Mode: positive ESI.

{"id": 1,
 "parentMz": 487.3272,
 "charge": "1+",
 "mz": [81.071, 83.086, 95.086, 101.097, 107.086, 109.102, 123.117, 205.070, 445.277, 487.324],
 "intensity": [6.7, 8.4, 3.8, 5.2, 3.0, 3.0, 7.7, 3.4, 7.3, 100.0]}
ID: Tentative composition C24H48NaO8+. Another ion of the same compound would help confirm this. (p = 0.52). RT 4.9 min.
Annotated peaks: m/z 81.071 C6H9+; m/z 83.086 C6H11+; m/z 95.086 C7H11+; m/z 101.097 C6H13O+; m/z 107.086 C8H11+; m/z 109.102 C8H13+; m/z 123.117 C9H15+; m/z 205.070 C8H13O6+; m/z 445.277 C21H42NaO8+ loss of C3H6; m/z 487.324 C24H48NaO8+ precursor

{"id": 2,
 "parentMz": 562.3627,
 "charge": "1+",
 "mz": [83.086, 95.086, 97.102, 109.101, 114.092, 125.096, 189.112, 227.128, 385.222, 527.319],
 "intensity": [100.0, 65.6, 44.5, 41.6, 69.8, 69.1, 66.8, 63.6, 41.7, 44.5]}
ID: Low-mass fragments fit 114.092 C6H12NO+, 109.101 C8H13+, 97.102 C7H13+, 95.086 C7H11+, 83.086 C6H11+. Formula: undetermined. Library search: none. RT 5.0 min.

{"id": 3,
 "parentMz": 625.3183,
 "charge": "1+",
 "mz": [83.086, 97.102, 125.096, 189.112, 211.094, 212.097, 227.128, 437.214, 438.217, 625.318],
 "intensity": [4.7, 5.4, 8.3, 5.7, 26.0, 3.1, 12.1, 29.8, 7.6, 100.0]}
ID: Tentative composition C30H50NaO12+. RT 4.9 min.
Annotated peaks: m/z 83.086 C6H11+; m/z 97.102 C7H13+; m/z 125.096 C8H13O+; m/z 189.112 C9H17O4+; m/z 211.094 C9H16NaO4+; m/z 227.128 C12H19O4+; m/z 437.214 C21H34NaO8+; m/z 625.318 C30H50NaO12+ precursor

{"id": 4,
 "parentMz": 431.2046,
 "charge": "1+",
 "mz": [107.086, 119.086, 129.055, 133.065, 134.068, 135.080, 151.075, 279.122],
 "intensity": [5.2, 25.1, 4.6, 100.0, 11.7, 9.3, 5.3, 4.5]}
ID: Tentative composition C24H31O7+. (p = 0.58). RT 4.8 min.
Annotated peaks: m/z 107.086 C8H11+; m/z 119.086 C9H11+; m/z 129.055 C6H9O3+; m/z 133.065 C9H9O+; m/z 135.080 C9H11O+; m/z 151.075 C9H11O2+; m/z 279.122 C15H19O5+

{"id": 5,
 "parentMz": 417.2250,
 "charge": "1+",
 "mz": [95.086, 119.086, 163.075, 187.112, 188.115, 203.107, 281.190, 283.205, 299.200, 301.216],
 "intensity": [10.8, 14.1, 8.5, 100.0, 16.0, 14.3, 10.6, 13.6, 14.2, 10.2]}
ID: Low-mass fragments fit 119.086 C9H11+, 95.086 C7H11+. Formula: undetermined. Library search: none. RT 5.0 min.

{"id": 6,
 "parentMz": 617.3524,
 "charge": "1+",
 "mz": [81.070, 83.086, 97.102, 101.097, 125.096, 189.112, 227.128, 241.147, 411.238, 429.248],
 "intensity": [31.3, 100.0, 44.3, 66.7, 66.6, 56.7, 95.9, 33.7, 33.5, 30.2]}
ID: Tentative composition C31H53O12+. RT 5.0 min.
Annotated peaks: m/z 81.070 C6H9+; m/z 83.086 C6H11+; m/z 97.102 C7H13+; m/z 101.097 C6H13O+; m/z 125.096 C8H13O+; m/z 189.112 C9H17O4+; m/z 227.128 C12H19O4+; m/z 411.238 C22H35O7+; m/z 429.248 C22H37O8+

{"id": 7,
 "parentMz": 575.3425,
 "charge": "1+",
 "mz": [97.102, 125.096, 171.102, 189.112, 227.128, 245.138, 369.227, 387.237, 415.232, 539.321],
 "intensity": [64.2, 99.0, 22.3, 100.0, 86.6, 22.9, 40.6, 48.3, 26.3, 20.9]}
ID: Tentative composition C29H51O11+. RT 4.8 min.
Annotated peaks: m/z 97.102 C7H13+; m/z 125.096 C8H13O+; m/z 171.102 C9H15O3+; m/z 189.112 C9H17O4+; m/z 227.128 C12H19O4+; m/z 245.138 C12H21O5+; m/z 369.227 C20H33O6+; m/z 387.237 C20H35O7+; m/z 415.232 C21H35O8+; m/z 539.321 C29H47O9+ loss of 2 H2O

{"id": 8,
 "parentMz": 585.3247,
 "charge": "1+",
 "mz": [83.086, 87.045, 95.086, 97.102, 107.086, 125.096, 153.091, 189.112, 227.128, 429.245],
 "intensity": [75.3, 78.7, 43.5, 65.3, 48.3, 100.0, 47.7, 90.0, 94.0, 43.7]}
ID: Tentative composition C30H49O11+. Another ion of the same compound would help confirm this. (p = 0.60). RT 4.9 min.
Annotated peaks: m/z 83.086 C6H11+; m/z 87.045 C4H7O2+; m/z 95.086 C7H11+; m/z 97.102 C7H13+; m/z 107.086 C8H11+; m/z 125.096 C8H13O+; m/z 153.091 C9H13O2+; m/z 189.112 C9H17O4+; m/z 227.128 C12H19O4+

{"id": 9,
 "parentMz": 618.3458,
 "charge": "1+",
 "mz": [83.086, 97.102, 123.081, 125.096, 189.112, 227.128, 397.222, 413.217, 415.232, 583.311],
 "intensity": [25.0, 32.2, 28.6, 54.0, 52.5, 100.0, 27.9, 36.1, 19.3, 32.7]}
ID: Precursor loses H2O + NH3 to 583.311. Low-mass fragments fit 97.102 C7H13+, 83.086 C6H11+. Tentative formulas, best first: C30H52NO12+ 0.12. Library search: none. RT 4.8 min.

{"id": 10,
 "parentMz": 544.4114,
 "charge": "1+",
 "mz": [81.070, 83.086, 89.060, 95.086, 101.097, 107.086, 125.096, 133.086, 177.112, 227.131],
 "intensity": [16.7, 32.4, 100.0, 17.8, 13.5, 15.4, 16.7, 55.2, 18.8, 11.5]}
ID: Low-mass fragments fit 107.086 C8H11+, 101.097 C6H13O+, 95.086 C7H11+, 89.060 C4H9O2+, 83.086 C6H11+, 81.070 C6H9+. Formula: undetermined. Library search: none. RT 4.9 min.

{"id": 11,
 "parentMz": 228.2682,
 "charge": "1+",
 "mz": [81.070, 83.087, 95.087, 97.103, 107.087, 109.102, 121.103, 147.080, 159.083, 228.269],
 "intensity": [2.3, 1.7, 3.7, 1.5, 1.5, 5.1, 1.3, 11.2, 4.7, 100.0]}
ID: The ion is C15H34N+. This scan alone may not settle the call. RT 4.9 min.

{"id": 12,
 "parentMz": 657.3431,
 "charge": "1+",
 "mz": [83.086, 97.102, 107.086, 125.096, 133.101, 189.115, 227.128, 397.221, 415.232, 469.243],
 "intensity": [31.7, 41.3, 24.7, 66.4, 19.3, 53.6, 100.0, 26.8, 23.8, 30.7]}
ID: Low-mass fragments fit 107.086 C8H11+, 97.102 C7H13+, 83.086 C6H11+. Tentative formulas, best first: C41H45N4O4+ 0.12. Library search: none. RT 5.0 min.

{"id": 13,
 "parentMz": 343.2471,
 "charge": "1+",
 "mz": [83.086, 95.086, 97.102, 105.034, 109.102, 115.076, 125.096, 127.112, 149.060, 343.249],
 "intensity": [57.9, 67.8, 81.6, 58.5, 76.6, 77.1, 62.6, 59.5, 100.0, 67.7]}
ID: C19H35O5+; most likely C19H34O5 as [M+H]+. No structure assigned. (p = 0.75). RT 5.0 min.
Annotated peaks: m/z 83.086 C6H11+; m/z 95.086 C7H11+; m/z 97.102 C7H13+; m/z 105.034 C7H5O+; m/z 109.102 C8H13+; m/z 115.076 C6H11O2+; m/z 125.096 C8H13O+; m/z 127.112 C8H15O+; m/z 149.060 C9H9O2+; m/z 343.249 C19H35O5+ precursor

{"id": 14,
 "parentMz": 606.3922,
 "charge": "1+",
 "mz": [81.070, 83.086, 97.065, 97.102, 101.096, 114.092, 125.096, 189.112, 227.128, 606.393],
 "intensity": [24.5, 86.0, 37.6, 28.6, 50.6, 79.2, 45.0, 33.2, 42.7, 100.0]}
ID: Low-mass fragments fit 114.092 C6H12NO+, 101.096 C6H13O+, 97.102 C7H13+, 97.065 C6H9O+, 83.086 C6H11+, 81.070 C6H9+. Formula: undetermined. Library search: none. RT 4.9 min.

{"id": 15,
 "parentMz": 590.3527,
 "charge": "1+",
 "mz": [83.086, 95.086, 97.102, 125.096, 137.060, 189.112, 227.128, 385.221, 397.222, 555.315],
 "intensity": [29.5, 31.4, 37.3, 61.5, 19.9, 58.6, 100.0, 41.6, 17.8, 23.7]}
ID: Tentative composition C29H52NO11+. RT 5.0 min.
Annotated peaks: m/z 83.086 C6H11+; m/z 95.086 C7H11+; m/z 97.102 C7H13+; m/z 125.096 C8H13O+; m/z 137.060 C8H9O2+; m/z 189.112 C9H17O4+; m/z 227.128 C12H19O4+; m/z 385.221 C20H33O7+; m/z 397.222 C21H33O7+; m/z 555.315 C29H47O10+ loss of H2O + NH3

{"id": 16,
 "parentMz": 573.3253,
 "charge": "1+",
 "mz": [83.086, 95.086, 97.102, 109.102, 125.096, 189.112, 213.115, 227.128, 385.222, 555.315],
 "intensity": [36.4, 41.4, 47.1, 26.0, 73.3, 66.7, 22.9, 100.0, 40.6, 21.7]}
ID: Precursor loses H2O to 555.315. Tentative formulas, best first: C29H49O11+ 0.87. If C29H49O11+: assigned ions: 555.315 C29H47O10+, 385.222 C20H33O7+, 227.128 C12H19O4+, 189.112 C9H17O4+, 125.096 C8H13O+, 109.102 C8H13+, 97.102 C7H13+, 95.086 C7H11+, 83.086 C6H11+. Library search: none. RT 5.0 min.

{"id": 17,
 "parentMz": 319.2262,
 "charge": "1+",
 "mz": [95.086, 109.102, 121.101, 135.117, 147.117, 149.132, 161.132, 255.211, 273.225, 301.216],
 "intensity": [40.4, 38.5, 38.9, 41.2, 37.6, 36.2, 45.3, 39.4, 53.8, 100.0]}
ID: Precursor loses H2O to 301.216, CH2O2 + H2O to 255.211. Low-mass fragments fit 161.132 C12H17+, 149.132 C11H17+, 147.117 C11H15+, 135.117 C10H15+, 121.101 C9H13+, 109.102 C8H13+, 95.086 C7H11+. Formula: undetermined. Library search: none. RT 5.0 min.

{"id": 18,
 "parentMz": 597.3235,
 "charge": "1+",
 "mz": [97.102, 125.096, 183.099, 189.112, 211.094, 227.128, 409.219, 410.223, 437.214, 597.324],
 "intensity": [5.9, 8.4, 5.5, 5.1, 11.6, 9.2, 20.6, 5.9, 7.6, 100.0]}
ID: Tentative composition C29H50NaO11+. RT 4.8 min.
Annotated peaks: m/z 97.102 C7H13+; m/z 125.096 C8H13O+; m/z 183.099 C8H16NaO3+; m/z 189.112 C9H17O4+; m/z 211.094 C9H16NaO4+; m/z 227.128 C12H19O4+; m/z 409.219 C20H34NaO7+; m/z 437.214 C21H34NaO8+; m/z 597.324 C29H50NaO11+ precursor

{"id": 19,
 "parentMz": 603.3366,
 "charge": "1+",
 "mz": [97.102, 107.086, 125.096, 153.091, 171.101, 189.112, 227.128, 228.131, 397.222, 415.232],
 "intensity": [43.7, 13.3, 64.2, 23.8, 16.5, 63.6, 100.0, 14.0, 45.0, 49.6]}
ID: Tentative composition C30H51O12+. RT 4.9 min.
Annotated peaks: m/z 97.102 C7H13+; m/z 107.086 C8H11+; m/z 125.096 C8H13O+; m/z 153.091 C9H13O2+; m/z 171.101 C9H15O3+; m/z 189.112 C9H17O4+; m/z 227.128 C12H19O4+; m/z 397.222 C21H33O7+; m/z 415.232 C21H35O8+

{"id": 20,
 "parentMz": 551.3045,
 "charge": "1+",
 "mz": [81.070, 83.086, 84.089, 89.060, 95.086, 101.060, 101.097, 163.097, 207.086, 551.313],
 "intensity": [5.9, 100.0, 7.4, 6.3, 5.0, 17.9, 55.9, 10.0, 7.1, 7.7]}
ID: Low-mass fragments fit 101.097 C6H13O+, 101.060 C5H9O2+, 89.060 C4H9O2+, 83.086 C6H11+, 81.070 C6H9+. Tentative formulas, best first: C26H47O12+ 0.49; C30H47O7S+ 0.23. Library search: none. RT 5.0 min.

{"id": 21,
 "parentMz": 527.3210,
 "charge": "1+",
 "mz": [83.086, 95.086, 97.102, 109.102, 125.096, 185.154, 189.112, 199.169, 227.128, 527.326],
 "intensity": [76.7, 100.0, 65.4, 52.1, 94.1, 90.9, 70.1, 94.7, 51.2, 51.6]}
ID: Tentative formulas, best first: C28H47O9+ 0.66. If C28H47O9+: peaks explained: 227.128 C12H19O4+, 199.169 C12H23O2+, 189.112 C9H17O4+, 185.154 C11H21O2+, 125.096 C8H13O+, 109.102 C8H13+, 97.102 C7H13+, 95.086 C7H11+, 83.086 C6H11+. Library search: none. RT 4.9 min.

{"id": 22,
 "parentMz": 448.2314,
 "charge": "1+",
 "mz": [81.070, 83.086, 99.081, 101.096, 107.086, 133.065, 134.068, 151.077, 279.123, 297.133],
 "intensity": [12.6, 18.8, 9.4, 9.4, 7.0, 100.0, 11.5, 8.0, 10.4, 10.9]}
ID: C24H34NO7+; most likely C24H30O7 as [M+NH4]+. No structure assigned. (p = 0.77). RT 4.9 min.
Annotated peaks: m/z 81.070 C6H9+; m/z 83.086 C6H11+; m/z 99.081 C6H11O+; m/z 101.096 C6H13O+; m/z 107.086 C8H11+; m/z 133.065 C9H9O+; m/z 279.123 C15H19O5+; m/z 297.133 C15H21O6+

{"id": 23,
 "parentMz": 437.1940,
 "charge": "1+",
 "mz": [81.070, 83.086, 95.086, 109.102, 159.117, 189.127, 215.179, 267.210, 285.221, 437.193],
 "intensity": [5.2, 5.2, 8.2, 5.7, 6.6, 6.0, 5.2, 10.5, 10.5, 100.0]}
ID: C21H34KO7+; most likely C21H34O7 as [M+K]+. No structure assigned. This scan alone may not settle the call. (p = 0.75). RT 4.9 min.
Annotated peaks: m/z 81.070 C6H9+; m/z 83.086 C6H11+; m/z 95.086 C7H11+; m/z 109.102 C8H13+; m/z 159.117 C12H15+; m/z 189.127 C13H17O+; m/z 215.179 C16H23+; m/z 267.210 C20H27+; m/z 285.221 C20H29O+; m/z 437.193 C21H34KO7+ precursor

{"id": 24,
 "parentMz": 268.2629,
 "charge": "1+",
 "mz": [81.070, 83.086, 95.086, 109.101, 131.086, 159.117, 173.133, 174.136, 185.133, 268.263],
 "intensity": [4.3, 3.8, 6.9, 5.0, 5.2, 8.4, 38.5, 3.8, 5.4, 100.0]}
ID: Tentative composition C17H34NO+. Another ion of the same compound would help confirm this. RT 4.9 min.

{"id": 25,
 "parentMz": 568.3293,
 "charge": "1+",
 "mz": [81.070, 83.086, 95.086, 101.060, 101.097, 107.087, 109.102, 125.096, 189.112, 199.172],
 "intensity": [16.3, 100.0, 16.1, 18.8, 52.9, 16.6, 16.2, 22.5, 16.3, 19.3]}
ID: Low-mass fragments fit 109.102 C8H13+, 101.097 C6H13O+, 101.060 C5H9O2+, 95.086 C7H11+, 83.086 C6H11+, 81.070 C6H9+. Formula: undetermined. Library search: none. RT 5.0 min.

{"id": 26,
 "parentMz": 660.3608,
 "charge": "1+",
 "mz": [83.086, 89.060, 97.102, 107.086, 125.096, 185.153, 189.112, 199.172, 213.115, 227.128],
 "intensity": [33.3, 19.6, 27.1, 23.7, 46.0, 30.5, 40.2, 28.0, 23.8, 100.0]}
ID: Low-mass fragments fit 107.086 C8H11+, 97.102 C7H13+, 89.060 C4H9O2+, 83.086 C6H11+. Formula: undetermined. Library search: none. RT 4.9 min.

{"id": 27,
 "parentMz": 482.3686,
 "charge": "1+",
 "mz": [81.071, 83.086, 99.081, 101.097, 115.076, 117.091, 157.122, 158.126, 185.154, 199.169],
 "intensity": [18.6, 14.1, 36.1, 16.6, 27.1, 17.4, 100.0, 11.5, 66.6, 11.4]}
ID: C24H52NO8+; most likely C24H48O8 as [M+NH4]+. No structure assigned. This scan alone may not settle the call. (p = 0.86). RT 4.9 min.
Annotated peaks: m/z 81.071 C6H9+; m/z 83.086 C6H11+; m/z 99.081 C6H11O+; m/z 101.097 C6H13O+; m/z 115.076 C6H11O2+; m/z 117.091 C6H13O2+; m/z 157.122 C9H17O2+; m/z 185.154 C11H21O2+; m/z 199.169 C12H23O2+

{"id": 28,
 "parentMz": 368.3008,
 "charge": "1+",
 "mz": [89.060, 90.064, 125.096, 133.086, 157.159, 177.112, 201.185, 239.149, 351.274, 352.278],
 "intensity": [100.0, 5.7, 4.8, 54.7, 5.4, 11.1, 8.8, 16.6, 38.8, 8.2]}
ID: Tentatively 3,6,9,12,15-Pentaoxatricosan-1-ol, CCCCCCCCOCCOCCOCCOCCOCCO or a related isomer (C18H38O6, [M+NH4]+). Likely class: Organooxygen compounds. (p = 0.50). RT 4.8 min.
Structure candidates for C18H38O6 [M+NH4]+, most likely first: 3,6,9,12,15-Pentaoxatricosan-1-ol, CCCCCCCCOCCOCCOCCOCCOCCO: 36%; something else: 64%
Annotated peaks: m/z 89.060 C4H9O2+; m/z 125.096 C8H13O+; m/z 157.159 C10H21O+; m/z 177.112 C8H17O4+; m/z 201.185 C12H25O2+; m/z 239.149 C10H23O6+; m/z 351.274 C18H39O6+ loss of NH3

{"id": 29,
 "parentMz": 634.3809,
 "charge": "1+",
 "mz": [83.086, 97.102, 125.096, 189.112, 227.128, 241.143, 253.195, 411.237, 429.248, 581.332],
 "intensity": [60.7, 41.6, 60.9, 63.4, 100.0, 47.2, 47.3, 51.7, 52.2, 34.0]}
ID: Tentative composition C31H56NO12+. RT 5.0 min.
Annotated peaks: m/z 83.086 C6H11+; m/z 97.102 C7H13+; m/z 125.096 C8H13O+; m/z 189.112 C9H17O4+; m/z 227.128 C12H19O4+; m/z 241.143 C13H21O4+; m/z 253.195 C19H25+; m/z 411.237 C22H35O7+; m/z 429.248 C22H37O8+; m/z 581.332 C31H49O10+ loss of 2 H2O + NH3

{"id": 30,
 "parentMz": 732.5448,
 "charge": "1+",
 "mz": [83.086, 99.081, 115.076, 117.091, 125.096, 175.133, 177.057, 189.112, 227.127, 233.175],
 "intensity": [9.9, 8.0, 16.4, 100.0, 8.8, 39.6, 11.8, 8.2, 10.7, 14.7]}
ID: [M+NH4]+ of C36H74O13; best candidate, uncertain: PPG (12), CC(O)COC(C)COC(C)COC(C)COC(C)COC(C)COC(C)COC(C)COC(C)COC(C)COC(C)COC(C)CO. Likely class: Organooxygen compounds. (p = 0.69). RT 5.0 min.
Structure candidates for C36H74O13 [M+NH4]+, most likely first: PPG (12), CC(O)COC(C)COC(C)COC(C)COC(C)COC(C)COC(C)COC(C)COC(C)COC(C)COC(C)COC(C)CO: 69%; OCCCOCCCOCCCOCCCOCCCOCCCOCCCOCCCOCCCOCCCOCCCOCCCO: 5%; something else: 26%
Annotated peaks: m/z 83.086 C6H11+; m/z 99.081 C6H11O+; m/z 115.076 C6H11O2+; m/z 117.091 C6H13O2+; m/z 125.096 C8H13O+; m/z 175.133 C9H19O3+; m/z 177.057 C13H7N+•; m/z 189.112 C9H17O4+; m/z 227.127 C12H19O4+; m/z 233.175 C12H25O4+

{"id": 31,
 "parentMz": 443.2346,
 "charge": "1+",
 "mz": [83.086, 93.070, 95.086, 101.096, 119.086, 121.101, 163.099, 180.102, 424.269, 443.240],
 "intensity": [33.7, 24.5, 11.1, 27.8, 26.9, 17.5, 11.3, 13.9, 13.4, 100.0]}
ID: Low-mass fragments fit 121.101 C9H13+, 119.086 C9H11+, 101.096 C6H13O+, 95.086 C7H11+, 93.070 C7H9+, 83.086 C6H11+. Formula: undetermined. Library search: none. RT 5.0 min.

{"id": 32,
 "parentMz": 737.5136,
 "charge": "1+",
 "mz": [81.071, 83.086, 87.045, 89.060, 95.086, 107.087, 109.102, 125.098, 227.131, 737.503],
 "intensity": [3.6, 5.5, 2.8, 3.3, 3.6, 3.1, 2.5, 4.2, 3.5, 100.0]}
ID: Low-mass fragments fit 109.102 C8H13+, 95.086 C7H11+, 89.060 C4H9O2+, 87.045 C4H7O2+, 83.086 C6H11+. Formula: undetermined. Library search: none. RT 5.0 min.

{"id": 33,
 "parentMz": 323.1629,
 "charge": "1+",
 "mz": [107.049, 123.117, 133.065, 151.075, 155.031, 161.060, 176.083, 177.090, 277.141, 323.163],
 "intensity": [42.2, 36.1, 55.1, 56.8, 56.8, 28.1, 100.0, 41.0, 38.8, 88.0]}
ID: Low-mass fragments fit 123.117 C9H15+, 107.049 C7H7O+. Formula: undetermined. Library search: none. RT 5.0 min.

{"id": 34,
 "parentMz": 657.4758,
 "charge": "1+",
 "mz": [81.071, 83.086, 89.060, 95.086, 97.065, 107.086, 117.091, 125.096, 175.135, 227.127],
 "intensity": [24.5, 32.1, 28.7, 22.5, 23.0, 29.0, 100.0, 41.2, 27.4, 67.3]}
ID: [M+H]+ of C33H68O12, probably PPG (11), CC(O)COC(C)COC(C)COC(C)COC(C)COC(C)COC(C)COC(C)COC(C)COC(C)COC(C)CO. Likely class: Organooxygen compounds. This scan alone may not settle the call. (p = 0.81). RT 4.8 min.
Structure candidates for C33H68O12 [M+H]+, most likely first: PPG (11), CC(O)COC(C)COC(C)COC(C)COC(C)COC(C)COC(C)COC(C)COC(C)COC(C)COC(C)CO: 81%; something else: 19%
Annotated peaks: m/z 81.071 C6H9+; m/z 83.086 C6H11+; m/z 89.060 C4H9O2+; m/z 95.086 C7H11+; m/z 97.065 C6H9O+; m/z 107.086 C8H11+; m/z 117.091 C6H13O2+; m/z 125.096 C8H13O+; m/z 227.127 C12H19O4+

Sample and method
Source given for the study: environmental samples
Acquired on: Q Exactive
Study design: The design compares surface locations and body sites by untargeted metabolomics.
Preparation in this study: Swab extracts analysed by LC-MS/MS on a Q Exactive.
Material: car surface swab
Area: back
Project: MS Human habitat Group 3
